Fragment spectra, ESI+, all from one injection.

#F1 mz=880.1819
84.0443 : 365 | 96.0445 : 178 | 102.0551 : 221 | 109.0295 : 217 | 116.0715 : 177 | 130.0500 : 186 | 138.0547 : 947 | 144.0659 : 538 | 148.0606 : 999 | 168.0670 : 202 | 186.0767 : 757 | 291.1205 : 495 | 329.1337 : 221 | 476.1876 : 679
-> Low-mass fragments fit 148.0606 C5H10NO4+, 144.0659 C6H10NO3+, 130.0500 C5H8NO3+, 102.0551 C4H8NO2+, 96.0445 C5H6NO+, 84.0443 C4H6NO+. No confident formula. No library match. tR 3.9 min.

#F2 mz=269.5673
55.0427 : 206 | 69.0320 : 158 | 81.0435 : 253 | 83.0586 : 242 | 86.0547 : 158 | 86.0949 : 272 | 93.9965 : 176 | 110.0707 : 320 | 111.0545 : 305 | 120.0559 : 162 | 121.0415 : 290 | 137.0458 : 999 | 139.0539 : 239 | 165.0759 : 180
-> No confident formula. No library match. tR 2.1 min.

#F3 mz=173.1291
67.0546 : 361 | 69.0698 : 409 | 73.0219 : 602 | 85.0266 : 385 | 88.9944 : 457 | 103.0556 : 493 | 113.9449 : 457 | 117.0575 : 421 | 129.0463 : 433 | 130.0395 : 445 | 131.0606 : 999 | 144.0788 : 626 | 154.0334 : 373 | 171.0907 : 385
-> Best ion formula, uncertain: C8H17N2O2+. A better scan would help confirm this. tR 4.3 min.

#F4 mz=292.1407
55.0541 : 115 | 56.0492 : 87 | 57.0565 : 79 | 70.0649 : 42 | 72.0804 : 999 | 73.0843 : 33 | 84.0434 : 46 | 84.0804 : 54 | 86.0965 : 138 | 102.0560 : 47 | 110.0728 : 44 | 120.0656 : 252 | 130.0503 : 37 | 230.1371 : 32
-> Low-mass fragments fit 120.0656 C4H10NO3+, 86.0965 C5H12N+, 84.0804 C5H10N+, 72.0804 C4H10N+, 56.0492 C3H6N+, 55.0541 C4H7+. No confident formula. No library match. tR 2.6 min.

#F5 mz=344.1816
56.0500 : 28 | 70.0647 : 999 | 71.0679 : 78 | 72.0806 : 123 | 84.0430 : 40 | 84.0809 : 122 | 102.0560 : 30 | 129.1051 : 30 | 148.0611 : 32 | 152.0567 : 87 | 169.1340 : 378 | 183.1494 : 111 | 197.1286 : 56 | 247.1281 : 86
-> Tentatively Pro-Val-Glu, CC(C)C(NC(=O)C1CCCN1)C(=O)NC(CCC(=O)O)C(=O)O or a related isomer (C15H25N3O6, [M+H]+). Estimated probability 0.70. tR 3.0 min.
Peaks:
m/z 70.0647 C4H8N+
m/z 72.0806 C4H10N+
m/z 84.0809 C5H10N+
m/z 169.1340 C9H17N2O+
m/z 183.1494 C10H19N2O+
m/z 197.1286 C10H17N2O2+
Ranked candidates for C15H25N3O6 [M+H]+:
Pro-Val-Glu, CC(C)C(NC(=O)C1CCCN1)C(=O)NC(CCC(=O)O)C(=O)O 70%
none of these 30%

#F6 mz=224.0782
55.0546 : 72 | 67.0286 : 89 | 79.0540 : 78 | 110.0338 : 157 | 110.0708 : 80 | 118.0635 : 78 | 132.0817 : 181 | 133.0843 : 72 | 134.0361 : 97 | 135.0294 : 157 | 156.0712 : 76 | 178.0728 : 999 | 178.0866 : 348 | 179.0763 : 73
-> Best ion formula, uncertain: C8H10N5O3+. Estimated probability 0.57. tR 4.4 min.
Peaks:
m/z 55.0546 C4H7+
m/z 67.0286 C3H3N2+
m/z 110.0708 C5H8N3+
m/z 134.0361 C6H4N3O+
m/z 135.0294 C5H3N4O+
m/z 178.0728 C7H8N5O+
Ranked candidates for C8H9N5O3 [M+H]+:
2-[(6-oxo-1,7-dihydropurin-2-yl)amino]propanoic acid, CC(Nc1nc2nc[nH]c2c(=O)[nH]1)C(=O)O 20%
O=C(O)C(O)CNc1ncnc2nc[nH]c12 (in silico) 3%
none of these 77%

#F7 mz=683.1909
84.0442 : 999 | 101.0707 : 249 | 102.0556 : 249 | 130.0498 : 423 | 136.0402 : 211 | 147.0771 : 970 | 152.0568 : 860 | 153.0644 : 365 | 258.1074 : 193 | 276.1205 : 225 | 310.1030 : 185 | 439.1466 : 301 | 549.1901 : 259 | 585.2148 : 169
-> Losses from the precursor: H3PO4 to 585.2148. Low-mass fragments fit 147.0771 C5H11N2O3+, 130.0498 C5H8NO3+, 102.0556 C4H8NO2+, 101.0707 C4H9N2O+, 84.0442 C4H6NO+. No confident formula. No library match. tR 3.3 min.

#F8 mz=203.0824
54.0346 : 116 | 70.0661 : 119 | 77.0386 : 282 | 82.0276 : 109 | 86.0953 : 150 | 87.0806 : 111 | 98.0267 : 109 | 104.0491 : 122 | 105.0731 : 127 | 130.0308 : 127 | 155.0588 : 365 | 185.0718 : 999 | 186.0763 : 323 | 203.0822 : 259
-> [M+H]+ of C11H10N2O2; best candidate, uncertain: Vasicinone, O=c1c2ccccc2nc2n1CCC2O. tR 3.9 min.

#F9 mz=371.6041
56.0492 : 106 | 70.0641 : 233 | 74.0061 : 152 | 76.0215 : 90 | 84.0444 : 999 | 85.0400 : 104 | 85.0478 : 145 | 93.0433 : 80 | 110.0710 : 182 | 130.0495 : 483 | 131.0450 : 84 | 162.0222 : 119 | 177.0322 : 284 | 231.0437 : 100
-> Low-mass fragments fit 130.0495 C5H8NO3+, 110.0710 C5H8N3+, 85.0400 C3H5N2O+, 84.0444 C4H6NO+, 56.0492 C3H6N+. No confident formula. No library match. tR 2.8 min.

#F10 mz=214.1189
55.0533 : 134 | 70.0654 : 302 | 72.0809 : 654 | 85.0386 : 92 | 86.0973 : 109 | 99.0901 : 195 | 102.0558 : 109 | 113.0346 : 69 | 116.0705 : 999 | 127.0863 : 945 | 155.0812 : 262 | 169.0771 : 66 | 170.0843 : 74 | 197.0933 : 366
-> C9H16N3O3+; most likely C9H15N3O3 as [M+H]+. No structure assigned. Likely class: Carboxylic acids and derivatives. Estimated probability 0.84. tR 3.7 min.
Peaks:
m/z 70.0654 C4H8N+
m/z 72.0809 C4H10N+
m/z 86.0973 C5H12N+
m/z 102.0558 C4H8NO2+
m/z 113.0346 C4H5N2O2+
m/z 116.0705 C5H10NO2+
m/z 127.0863 C6H11N2O+
m/z 155.0812 C7H11N2O2+
m/z 197.0933 C9H13N2O3+
Ranked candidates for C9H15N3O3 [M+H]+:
2-[(2S,5S)-3,6-dioxo-5-propan-2-ylpiperazin-2-yl]acetamide, CC(C)C1NC(=O)C(CC(N)=O)NC1=O (in silico) 12%
none of these 88%

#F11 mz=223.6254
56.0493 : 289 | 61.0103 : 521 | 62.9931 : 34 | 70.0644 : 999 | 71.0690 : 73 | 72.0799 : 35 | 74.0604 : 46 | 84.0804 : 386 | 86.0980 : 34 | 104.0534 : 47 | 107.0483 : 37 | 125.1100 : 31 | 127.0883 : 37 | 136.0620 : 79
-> No confident formula. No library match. tR 2.2 min.

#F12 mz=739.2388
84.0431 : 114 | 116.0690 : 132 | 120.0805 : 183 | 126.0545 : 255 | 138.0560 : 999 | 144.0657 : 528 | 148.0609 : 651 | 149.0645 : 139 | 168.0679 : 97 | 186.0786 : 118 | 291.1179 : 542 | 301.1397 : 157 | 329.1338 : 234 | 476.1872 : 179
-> Low-mass fragments fit 148.0609 C5H10NO4+, 144.0657 C6H10NO3+, 120.0805 C8H10N+. No confident formula. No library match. tR 3.8 min.

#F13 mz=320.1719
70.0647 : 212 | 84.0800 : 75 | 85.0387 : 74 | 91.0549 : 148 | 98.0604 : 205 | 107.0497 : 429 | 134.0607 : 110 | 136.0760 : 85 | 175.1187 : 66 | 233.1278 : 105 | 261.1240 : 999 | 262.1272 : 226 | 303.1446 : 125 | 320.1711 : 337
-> Tentatively N=C(N)NCCCC1NC(=O)C(Cc2ccc(O)cc2)NC1=O or a related isomer (C15H21N5O3, [M+H]+). Estimated probability 0.66. tR 3.5 min.
Peaks:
m/z 70.0647 C4H8N+
m/z 84.0800 C5H10N+
m/z 91.0549 C7H7+
m/z 98.0604 C5H8NO+
m/z 107.0497 C7H7O+
m/z 134.0607 C8H8NO+
m/z 136.0760 C8H10NO+
m/z 175.1187 C6H15N4O2+
m/z 261.1240 C14H17N2O3+
m/z 303.1446 C15H19N4O3+
m/z 320.1711 C15H22N5O3+ precursor
Ranked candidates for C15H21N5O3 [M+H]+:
N=C(N)NCCCC1NC(=O)C(Cc2ccc(O)cc2)NC1=O 66%
none of these 34%

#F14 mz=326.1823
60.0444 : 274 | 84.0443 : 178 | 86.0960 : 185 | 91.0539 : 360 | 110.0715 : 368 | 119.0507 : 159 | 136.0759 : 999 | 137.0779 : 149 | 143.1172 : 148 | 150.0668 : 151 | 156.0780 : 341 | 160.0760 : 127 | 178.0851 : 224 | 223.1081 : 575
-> Low-mass fragments fit 136.0759 C8H10NO+, 110.0715 C5H8N3+, 91.0539 C7H7+, 86.0960 C5H12N+, 84.0443 C4H6NO+, 60.0444 C2H6NO+. Candidate ion formulas, none certain: C14H24N5O4+ (score 0.24, explains 88%). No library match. tR 3.4 min.

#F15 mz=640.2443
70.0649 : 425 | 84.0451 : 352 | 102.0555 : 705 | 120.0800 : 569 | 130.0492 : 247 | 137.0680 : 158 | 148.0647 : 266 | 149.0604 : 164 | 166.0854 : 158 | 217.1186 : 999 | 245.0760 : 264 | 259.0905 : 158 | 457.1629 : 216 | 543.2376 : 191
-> Low-mass fragments fit 102.0555 C4H8NO2+, 84.0451 C4H6NO+, 70.0649 C4H8N+. No confident formula. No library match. tR 3.7 min.

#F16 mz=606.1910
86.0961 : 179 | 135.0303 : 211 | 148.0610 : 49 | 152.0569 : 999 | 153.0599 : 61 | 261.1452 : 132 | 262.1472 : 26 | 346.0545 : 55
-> Low-mass fragments fit 135.0303 C5H3N4O+, 86.0961 C5H12N+. No confident formula. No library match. tR 2.5 min.

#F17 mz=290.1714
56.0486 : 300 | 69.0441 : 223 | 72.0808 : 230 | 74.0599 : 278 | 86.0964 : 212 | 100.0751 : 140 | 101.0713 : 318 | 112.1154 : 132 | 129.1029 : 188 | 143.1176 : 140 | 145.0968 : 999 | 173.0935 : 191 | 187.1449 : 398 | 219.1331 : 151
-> Best ion formula, uncertain: C12H24N3O5+. Estimated probability 0.57. tR 3.6 min.
Peaks:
m/z 56.0486 C3H6N+
m/z 69.0441 C3H5N2+
m/z 72.0808 C4H10N+
m/z 74.0599 C3H8NO+
m/z 86.0964 C5H12N+
m/z 100.0751 C5H10NO+
m/z 101.0713 C4H9N2O+
m/z 129.1029 C6H13N2O+
m/z 143.1176 C7H15N2O+
m/z 145.0968 C6H13N2O2+
m/z 187.1449 C9H19N2O2+
Ranked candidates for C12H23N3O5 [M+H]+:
Thr-Ala-Val, CC(NC(=O)C(N)C(C)O)C(=O)NC(C(=O)O)C(C)C 15%
Ala-Thr-Val, CC(N)C(=O)NC(C(=O)NC(C(=O)O)C(C)C)C(C)O 11%
none of these 74%

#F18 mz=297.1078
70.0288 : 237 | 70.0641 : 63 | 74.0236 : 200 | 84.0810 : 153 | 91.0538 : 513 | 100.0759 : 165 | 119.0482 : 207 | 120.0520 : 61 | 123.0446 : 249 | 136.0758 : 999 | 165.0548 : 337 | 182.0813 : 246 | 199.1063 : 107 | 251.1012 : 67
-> [M+H]+ of C13H16N2O6; best candidate, uncertain: NC(CC(=O)NC(Cc1ccc(O)cc1)C(=O)O)C(=O)O. Estimated probability 0.54. tR 4.1 min.
Peaks:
m/z 70.0288 C3H4NO+
m/z 74.0236 C2H4NO2+
m/z 84.0810 C5H10N+
m/z 91.0538 C7H7+
m/z 100.0759 C5H10NO+
m/z 123.0446 C7H7O2+
m/z 136.0758 C8H10NO+
m/z 165.0548 C9H9O3+
m/z 182.0813 C9H12NO3+
Ranked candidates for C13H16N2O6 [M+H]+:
NC(CC(=O)NC(Cc1ccc(O)cc1)C(=O)O)C(=O)O 54%
Aspartyltyrosine, NC(CC(=O)O)C(=O)NC(Cc1ccc(O)cc1)C(=O)O 9%
none of these 37%

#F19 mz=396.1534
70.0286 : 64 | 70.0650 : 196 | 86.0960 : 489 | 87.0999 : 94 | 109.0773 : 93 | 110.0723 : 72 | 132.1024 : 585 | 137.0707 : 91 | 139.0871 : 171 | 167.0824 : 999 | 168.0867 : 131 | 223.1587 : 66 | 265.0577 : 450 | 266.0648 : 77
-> Low-mass fragments fit 139.0871 C7H11N2O+, 132.1024 C6H14NO2+, 86.0960 C5H12N+, 70.0650 C4H8N+, 70.0286 C3H4NO+. Candidate ion formulas, none certain: C14H27N3O8P+ (score 0.30, explains 83%). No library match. tR 2.0 min.

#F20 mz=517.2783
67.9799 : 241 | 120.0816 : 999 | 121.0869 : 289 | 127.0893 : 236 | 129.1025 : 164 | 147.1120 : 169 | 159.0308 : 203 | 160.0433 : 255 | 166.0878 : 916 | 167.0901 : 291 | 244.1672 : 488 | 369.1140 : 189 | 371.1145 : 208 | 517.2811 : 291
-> C22H41N6O6S+; most likely C22H40N6O6S as [M+H]+. No structure assigned. Likely class: Polypeptides. A better scan would help confirm this. Estimated probability 0.90. tR 3.7 min.
Peaks:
m/z 120.0816 C8H10N+
m/z 129.1025 C6H13N2O+
m/z 160.0433 C6H10NO2S+
m/z 371.1145 C15H21N3O6S+•
m/z 517.2811 C22H41N6O6S+ precursor
Ranked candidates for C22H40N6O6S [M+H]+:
CSCCC(NC(=O)C(C)N)C(=O)NC(C)C(=O)N1CCCC1C(=O)NC(CCCCN)C(=O)O (in silico) 11%
none of these 89%

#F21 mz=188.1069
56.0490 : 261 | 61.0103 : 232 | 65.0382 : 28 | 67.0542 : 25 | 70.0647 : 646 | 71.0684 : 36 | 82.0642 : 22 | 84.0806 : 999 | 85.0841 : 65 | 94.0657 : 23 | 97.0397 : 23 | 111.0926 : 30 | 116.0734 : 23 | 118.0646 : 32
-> Candidate ion formulas, none certain: C12H14NO+ (score 0.87, explains 58%). If C12H14NO+: fragments: 84.0806 C5H10N+, 70.0647 C4H8N+, 56.0490 C3H6N+. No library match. tR 3.5 min.

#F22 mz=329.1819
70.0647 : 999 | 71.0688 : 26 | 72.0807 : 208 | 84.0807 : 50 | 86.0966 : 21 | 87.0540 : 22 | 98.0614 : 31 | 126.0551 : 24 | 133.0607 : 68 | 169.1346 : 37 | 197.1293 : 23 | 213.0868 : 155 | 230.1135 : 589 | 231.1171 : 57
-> Tentatively Val-Pro-Asn, CC(C)C(N)C(=O)N1CCCC1C(=O)NC(CC(N)=O)C(=O)O or a related isomer (C14H24N4O5, [M+H]+). Estimated probability 0.52. tR 2.7 min.
Peaks:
m/z 70.0647 C4H8N+
m/z 72.0807 C4H10N+
m/z 84.0807 C5H10N+
m/z 133.0607 C4H9N2O3+
m/z 213.0868 C9H13N2O4+
m/z 230.1135 C9H16N3O4+
Ranked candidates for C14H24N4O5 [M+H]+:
Val-Pro-Asn, CC(C)C(N)C(=O)N1CCCC1C(=O)NC(CC(N)=O)C(=O)O 52%
none of these 48%

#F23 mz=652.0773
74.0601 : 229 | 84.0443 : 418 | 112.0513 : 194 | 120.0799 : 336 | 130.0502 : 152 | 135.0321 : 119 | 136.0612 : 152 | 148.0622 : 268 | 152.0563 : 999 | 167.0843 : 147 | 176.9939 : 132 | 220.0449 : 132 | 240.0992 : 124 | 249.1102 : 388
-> Low-mass fragments fit 148.0622 C6H6N5+, 130.0502 C5H8NO3+, 84.0443 C4H6NO+, 74.0601 C3H8NO+. No confident formula. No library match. tR 3.6 min.

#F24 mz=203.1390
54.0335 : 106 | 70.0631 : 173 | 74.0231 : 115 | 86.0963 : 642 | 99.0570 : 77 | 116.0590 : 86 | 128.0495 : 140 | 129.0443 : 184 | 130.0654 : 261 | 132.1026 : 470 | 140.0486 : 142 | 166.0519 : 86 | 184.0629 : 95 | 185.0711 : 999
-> C9H19N2O3+; most likely C9H18N2O3 as [M+H]+. No structure assigned. Much of the strong signal is not assigned to this ion. tR 4.5 min.

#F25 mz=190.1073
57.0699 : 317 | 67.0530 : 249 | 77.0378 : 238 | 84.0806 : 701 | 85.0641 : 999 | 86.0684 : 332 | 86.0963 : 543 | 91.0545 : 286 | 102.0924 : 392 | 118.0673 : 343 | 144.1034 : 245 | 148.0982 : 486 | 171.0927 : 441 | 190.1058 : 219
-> The ion is C8H16NO4+. tR 4.1 min.

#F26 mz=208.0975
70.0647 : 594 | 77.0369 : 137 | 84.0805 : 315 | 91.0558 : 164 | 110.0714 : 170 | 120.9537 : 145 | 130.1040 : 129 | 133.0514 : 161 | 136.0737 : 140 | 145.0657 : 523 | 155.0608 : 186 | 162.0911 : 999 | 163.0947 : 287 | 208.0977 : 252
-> Best ion formula, uncertain: C11H14NO3+. Estimated probability 0.81. tR 3.1 min.
Peaks:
m/z 70.0647 C4H8N+
m/z 84.0805 C5H10N+
m/z 133.0514 C8H7NO+•
m/z 145.0657 C10H9O+
m/z 162.0911 C10H12NO+
m/z 208.0977 C11H14NO3+ precursor

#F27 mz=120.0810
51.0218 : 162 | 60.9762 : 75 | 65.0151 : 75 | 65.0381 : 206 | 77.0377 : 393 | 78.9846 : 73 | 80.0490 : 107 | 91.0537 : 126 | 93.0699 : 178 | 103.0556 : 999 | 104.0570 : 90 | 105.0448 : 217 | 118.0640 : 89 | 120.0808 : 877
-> The ion is C8H10N+. A better scan would help confirm this. tR 2.9 min.

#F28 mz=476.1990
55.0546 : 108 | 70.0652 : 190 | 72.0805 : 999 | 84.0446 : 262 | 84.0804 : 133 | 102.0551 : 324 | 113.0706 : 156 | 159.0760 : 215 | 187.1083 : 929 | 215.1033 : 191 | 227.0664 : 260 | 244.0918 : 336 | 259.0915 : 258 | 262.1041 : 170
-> C18H30N5O10+; most likely C18H29N5O10 as [M+H]+. No structure assigned. A better scan would help confirm this. Estimated probability 0.91. tR 2.4 min.
Peaks:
m/z 55.0546 C4H7+
m/z 70.0652 C4H8N+
m/z 72.0805 C4H10N+
m/z 84.0446 C4H6NO+
m/z 84.0804 C5H10N+
m/z 102.0551 C4H8NO2+
m/z 113.0706 C5H9N2O+
m/z 159.0760 C6H11N2O3+
m/z 187.1083 C8H15N2O3+
m/z 215.1033 C9H15N2O4+
m/z 227.0664 C9H11N2O5+
m/z 259.0915 C8H13N5O5+•
m/z 262.1041 C9H16N3O6+
Ranked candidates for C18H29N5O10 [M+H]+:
CC(C)C(NC(=O)C(N)CC(=O)O)C(=O)NC(CCC(=O)O)C(=O)NC(CC(N)=O)C(=O)O (in silico) 16%
none of these 84%

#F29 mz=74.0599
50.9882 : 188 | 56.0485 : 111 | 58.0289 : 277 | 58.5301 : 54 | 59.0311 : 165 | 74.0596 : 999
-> C3H8NO+; most likely C3H7NO as [M+H]+. No structure assigned. tR 3.3 min.

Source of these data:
Sample origin: Pseudomonas aeruginosa
MS platform: timsTOF Pro
Study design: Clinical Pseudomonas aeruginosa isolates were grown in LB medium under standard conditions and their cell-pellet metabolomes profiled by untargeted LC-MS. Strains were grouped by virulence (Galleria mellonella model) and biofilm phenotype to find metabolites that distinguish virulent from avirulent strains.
Sample metadata: method: reversed-phase C18 LC-MS, ESI positive, timsTOF Pro; medium: LB medium; material: bacterial cell pellet; extract: methanol; strain: isolate ESP027; time: grown to OD600 about 2
Project: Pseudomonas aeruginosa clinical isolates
